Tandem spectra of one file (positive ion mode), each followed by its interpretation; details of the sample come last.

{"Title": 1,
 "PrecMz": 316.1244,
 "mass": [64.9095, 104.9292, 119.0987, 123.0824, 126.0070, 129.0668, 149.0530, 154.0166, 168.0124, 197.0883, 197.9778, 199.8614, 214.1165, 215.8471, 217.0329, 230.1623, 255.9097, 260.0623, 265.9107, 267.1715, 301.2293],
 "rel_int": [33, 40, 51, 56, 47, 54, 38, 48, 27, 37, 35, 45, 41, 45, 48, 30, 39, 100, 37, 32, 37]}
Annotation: Tentative composition C17H19ClN3O+. Some main peaks are unassigned, so the spectrum may be mixed. It comes off at 0.7 min.

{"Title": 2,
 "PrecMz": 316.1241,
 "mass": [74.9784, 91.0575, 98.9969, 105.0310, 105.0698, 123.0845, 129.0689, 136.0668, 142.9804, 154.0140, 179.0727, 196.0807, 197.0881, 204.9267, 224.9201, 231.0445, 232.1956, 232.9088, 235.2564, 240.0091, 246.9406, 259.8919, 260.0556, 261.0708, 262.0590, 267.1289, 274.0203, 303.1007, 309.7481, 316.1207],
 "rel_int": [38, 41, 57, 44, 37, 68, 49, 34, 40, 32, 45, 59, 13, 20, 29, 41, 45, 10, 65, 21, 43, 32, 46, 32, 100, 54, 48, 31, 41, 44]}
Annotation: Tentative composition C17H19ClN3O+. A better scan would help confirm this. Some main peaks are unassigned, so the spectrum may be mixed. It comes off at 1.8 min.

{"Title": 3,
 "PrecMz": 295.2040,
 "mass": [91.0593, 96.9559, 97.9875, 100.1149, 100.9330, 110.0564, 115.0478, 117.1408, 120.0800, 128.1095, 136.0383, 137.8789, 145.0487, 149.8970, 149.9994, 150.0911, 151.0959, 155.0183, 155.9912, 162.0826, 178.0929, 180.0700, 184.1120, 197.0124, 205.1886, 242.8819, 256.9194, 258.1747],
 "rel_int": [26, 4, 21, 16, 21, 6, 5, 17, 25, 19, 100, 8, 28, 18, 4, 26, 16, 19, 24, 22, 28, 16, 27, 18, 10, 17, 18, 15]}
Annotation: The ion is C16H27N2O3+. A better scan would help confirm this. Some main peaks are unassigned, so the spectrum may be mixed. It comes off at 3.2 min.

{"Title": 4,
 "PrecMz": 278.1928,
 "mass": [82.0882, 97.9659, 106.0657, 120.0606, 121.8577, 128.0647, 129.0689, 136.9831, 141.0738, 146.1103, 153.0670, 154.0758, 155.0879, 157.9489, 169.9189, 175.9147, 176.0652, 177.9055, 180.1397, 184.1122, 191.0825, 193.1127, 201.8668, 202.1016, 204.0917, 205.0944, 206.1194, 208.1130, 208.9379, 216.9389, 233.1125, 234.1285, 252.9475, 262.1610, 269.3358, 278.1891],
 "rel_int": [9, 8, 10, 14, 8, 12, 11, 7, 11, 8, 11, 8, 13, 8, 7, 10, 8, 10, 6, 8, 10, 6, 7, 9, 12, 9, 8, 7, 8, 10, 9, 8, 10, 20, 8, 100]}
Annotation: Tentative composition C20H24N+. A better scan would help confirm this. It comes off at 3.5 min.

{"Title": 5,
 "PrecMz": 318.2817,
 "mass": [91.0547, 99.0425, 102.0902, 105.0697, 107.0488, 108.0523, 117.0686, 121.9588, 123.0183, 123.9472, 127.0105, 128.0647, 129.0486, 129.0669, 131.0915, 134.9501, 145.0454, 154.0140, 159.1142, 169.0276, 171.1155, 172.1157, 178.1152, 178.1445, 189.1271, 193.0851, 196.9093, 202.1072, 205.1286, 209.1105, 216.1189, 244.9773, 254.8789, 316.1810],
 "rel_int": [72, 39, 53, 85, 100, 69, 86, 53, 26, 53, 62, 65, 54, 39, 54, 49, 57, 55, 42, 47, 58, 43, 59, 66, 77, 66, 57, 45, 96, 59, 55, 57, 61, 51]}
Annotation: Tentative composition C21H36NO+. Some main peaks are unassigned, so the spectrum may be mixed. It comes off at 3.5 min.

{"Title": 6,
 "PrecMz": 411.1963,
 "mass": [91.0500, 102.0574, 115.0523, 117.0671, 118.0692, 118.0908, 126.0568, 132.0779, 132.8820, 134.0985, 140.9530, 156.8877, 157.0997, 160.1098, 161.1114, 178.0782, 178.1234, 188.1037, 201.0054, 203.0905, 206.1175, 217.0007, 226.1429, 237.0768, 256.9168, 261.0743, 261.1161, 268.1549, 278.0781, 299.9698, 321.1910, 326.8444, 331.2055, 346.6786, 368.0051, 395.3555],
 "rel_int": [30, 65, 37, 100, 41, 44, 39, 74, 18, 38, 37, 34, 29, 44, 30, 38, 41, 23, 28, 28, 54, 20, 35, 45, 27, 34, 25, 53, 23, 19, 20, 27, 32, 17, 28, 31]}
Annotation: Tentatively Quinaprilat, CC(NC(CCc1ccccc1)C(=O)O)C(=O)N1Cc2ccccc2CC1C(=O)O or a related isomer (C23H26N2O5, [M+H]+). It comes off at 3.8 min.
Candidates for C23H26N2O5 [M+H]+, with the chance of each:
Quinaprilat, CC(NC(CCc1ccccc1)C(=O)O)C(=O)N1Cc2ccccc2CC1C(=O)O (0.58)
CC(NC(CCc1ccccc1)C(=O)O)C(=O)N1CCc2ccccc2C1C(=O)O (0.04)
not listed (0.38)
Annotated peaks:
91.0500 = C2H7N2O2+
115.0523 = C9H7+
117.0671 = C4H9N2O2+
157.0997 = C12H13+
160.1098 = C11H14N+
178.1234 = C11H16NO+
203.0905 = C9H15O5+
206.1175 = C12H16NO2+
226.1429 = C12H20NO3+
237.0768 = C12H13O5+
261.0743 = C14H13O5+
268.1549 = C14H22NO4+
278.0781 = C17H12NO3+

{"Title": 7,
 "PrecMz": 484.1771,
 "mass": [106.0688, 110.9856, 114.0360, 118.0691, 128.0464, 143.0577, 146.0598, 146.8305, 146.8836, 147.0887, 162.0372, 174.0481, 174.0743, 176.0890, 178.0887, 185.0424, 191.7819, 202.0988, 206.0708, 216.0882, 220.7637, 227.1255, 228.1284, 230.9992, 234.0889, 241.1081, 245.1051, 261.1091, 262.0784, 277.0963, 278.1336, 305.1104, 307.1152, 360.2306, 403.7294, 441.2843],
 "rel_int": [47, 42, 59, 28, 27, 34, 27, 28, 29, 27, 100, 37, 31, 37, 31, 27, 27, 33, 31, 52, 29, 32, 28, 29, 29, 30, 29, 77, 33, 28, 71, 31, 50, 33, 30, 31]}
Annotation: Tentative composition C21H30N3O8S+. This ion alone may not settle the call. It comes off at 3.9 min.
Annotated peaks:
106.0688 = C4H12NS+
114.0360 = C5H8NS+
118.0691 = C5H12NS+
146.0598 = C9H8NO+
162.0372 = C9H8NS+
174.0743 = C7H12NO4+
178.0887 = C7H16NO2S+
206.0708 = C13H8N3+
245.1051 = C17H13N2+
360.2306 = C20H30N3O3+

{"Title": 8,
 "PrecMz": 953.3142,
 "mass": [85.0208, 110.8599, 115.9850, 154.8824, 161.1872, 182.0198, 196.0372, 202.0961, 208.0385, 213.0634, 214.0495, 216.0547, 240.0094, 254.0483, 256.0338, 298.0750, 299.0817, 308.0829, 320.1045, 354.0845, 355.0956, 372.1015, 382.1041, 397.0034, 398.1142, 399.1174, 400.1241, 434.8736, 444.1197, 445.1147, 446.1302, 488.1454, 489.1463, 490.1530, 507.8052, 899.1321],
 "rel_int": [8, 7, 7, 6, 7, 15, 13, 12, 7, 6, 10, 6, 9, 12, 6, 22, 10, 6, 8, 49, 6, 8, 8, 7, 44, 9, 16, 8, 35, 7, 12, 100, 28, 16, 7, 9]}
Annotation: Tentatively bacampicillin, CCOC(=O)OC(C)OC(=O)C1N2C(=O)C(NC(=O)C(N)c3ccccc3)C2SC1(C)C or a related isomer (C21H27N3O7S, [2M+Na]+). This ion alone may not settle the call. It comes off at 4.0 min.

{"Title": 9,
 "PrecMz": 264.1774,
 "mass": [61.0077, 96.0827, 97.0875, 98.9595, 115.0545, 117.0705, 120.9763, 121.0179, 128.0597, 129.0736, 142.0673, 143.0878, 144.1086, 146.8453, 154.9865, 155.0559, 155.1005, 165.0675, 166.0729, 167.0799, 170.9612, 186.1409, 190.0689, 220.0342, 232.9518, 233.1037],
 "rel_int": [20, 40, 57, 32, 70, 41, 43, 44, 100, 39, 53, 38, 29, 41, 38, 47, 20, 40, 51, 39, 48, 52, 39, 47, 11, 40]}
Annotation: Tentative composition C19H22N+. A better scan would help confirm this. Some main peaks are unassigned, so the spectrum may be mixed. It comes off at 4.1 min.

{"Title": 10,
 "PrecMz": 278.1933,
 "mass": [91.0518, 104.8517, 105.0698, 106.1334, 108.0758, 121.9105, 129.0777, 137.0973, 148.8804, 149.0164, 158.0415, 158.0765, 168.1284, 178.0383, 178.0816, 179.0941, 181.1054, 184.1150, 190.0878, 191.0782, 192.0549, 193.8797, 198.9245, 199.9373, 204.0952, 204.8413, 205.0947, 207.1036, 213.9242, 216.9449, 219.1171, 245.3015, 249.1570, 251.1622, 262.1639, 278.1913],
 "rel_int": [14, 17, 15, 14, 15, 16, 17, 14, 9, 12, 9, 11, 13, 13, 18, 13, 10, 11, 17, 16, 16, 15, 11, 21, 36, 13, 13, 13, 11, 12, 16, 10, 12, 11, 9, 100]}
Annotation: Tentative composition C20H24N+. A better scan would help confirm this. Some main peaks are unassigned, so the spectrum may be mixed. It comes off at 4.1 min.

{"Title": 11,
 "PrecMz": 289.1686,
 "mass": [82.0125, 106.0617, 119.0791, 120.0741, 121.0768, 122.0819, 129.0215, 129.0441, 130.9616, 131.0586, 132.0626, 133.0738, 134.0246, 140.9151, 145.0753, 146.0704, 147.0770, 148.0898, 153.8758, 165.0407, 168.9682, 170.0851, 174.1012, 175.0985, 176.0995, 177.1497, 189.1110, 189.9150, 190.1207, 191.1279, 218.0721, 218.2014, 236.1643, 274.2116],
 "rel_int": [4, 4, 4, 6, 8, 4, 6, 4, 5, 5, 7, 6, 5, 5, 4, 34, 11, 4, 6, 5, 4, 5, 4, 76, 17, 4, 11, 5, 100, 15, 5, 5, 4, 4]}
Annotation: The ion is C18H22N2Na+. This ion alone may not settle the call. Some main peaks are unassigned, so the spectrum may be mixed. It comes off at 4.2 min.

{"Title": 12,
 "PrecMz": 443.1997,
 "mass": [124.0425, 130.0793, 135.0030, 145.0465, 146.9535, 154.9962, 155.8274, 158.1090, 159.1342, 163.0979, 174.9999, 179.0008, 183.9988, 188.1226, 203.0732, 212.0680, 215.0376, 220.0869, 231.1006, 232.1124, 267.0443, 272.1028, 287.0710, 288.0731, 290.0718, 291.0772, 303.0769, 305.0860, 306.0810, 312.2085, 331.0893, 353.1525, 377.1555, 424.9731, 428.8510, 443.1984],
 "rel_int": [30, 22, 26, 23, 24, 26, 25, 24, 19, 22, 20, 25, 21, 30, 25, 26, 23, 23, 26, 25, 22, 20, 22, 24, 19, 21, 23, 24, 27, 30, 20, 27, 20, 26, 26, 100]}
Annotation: Tentative composition C25H28N2NaO4+. This ion alone may not settle the call. It comes off at 5.2 min.
Annotated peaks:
135.0030 = C5H4NaO3+
145.0465 = C4H10NaO4+
174.9999 = C7H4NaO4+
232.1124 = C17H14N+
272.1028 = C17H15NNaO+
287.0710 = C19H11O3+
303.0769 = C18H11N2O3+
305.0860 = C16H14N2NaO3+
331.0893 = C19H16NaO4+

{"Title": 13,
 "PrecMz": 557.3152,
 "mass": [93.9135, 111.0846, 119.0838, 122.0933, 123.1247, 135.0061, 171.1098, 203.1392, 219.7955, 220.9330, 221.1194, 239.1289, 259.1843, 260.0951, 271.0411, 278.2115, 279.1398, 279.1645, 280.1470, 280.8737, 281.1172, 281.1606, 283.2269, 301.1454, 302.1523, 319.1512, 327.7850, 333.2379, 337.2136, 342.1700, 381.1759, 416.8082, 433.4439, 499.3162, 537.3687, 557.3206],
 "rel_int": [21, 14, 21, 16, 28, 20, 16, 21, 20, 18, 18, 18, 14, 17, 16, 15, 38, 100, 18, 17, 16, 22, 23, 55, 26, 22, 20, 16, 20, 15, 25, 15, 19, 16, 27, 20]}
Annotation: Tentative composition C32H45O8+. This ion alone may not settle the call. Some main peaks are unassigned, so the spectrum may be mixed. It comes off at 6.1 min.

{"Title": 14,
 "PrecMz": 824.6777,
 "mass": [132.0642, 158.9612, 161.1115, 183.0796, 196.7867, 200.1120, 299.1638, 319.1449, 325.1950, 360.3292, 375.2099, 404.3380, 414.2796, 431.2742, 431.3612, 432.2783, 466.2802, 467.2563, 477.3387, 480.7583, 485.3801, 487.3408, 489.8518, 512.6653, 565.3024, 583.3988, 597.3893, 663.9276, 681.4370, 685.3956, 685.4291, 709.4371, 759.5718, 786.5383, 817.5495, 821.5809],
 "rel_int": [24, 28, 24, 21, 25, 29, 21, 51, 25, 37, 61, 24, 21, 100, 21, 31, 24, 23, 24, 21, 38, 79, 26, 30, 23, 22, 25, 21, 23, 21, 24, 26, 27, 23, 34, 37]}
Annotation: Tentative composition C52H90NO6+. It comes off at 8.2 min.

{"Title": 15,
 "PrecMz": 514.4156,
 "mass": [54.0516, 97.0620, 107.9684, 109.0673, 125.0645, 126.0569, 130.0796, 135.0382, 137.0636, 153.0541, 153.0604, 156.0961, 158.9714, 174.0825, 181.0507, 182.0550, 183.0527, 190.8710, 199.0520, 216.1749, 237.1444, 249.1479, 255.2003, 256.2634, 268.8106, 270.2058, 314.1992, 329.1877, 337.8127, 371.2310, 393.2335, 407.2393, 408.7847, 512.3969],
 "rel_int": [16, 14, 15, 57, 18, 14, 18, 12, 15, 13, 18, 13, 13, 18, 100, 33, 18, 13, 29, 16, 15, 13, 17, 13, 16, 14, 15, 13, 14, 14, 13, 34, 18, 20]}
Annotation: Tentative composition C29H56NO6+. This ion alone may not settle the call. Some main peaks are unassigned, so the spectrum may be mixed. It comes off at 8.6 min.

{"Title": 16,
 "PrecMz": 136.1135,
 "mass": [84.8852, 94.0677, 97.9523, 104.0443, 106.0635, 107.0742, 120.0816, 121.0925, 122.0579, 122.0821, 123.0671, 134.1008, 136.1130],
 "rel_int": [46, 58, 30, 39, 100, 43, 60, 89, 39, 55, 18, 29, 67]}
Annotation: Tentative composition C9H14N+. A better scan would help confirm this. Some main peaks are unassigned, so the spectrum may be mixed. It comes off at 8.6 min.

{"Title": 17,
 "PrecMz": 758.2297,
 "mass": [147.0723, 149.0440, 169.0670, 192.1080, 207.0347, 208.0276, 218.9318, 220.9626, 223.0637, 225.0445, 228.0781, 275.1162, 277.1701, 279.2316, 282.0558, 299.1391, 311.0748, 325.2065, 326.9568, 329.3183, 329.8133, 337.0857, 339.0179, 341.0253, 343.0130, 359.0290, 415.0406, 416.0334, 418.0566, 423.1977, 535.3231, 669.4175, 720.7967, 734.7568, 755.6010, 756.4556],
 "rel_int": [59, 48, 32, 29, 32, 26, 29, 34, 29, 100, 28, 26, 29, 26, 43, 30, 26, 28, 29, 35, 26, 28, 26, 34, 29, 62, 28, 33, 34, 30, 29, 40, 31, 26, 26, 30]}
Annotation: Reads as siloxane background ion. A better scan would help confirm this. It comes off at 8.9 min.

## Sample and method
Instrument: maXis
Dose: 10 µM
Run type: standard
Extract: methanol
Dataset: NIH Pharmacologically Active Library
Repository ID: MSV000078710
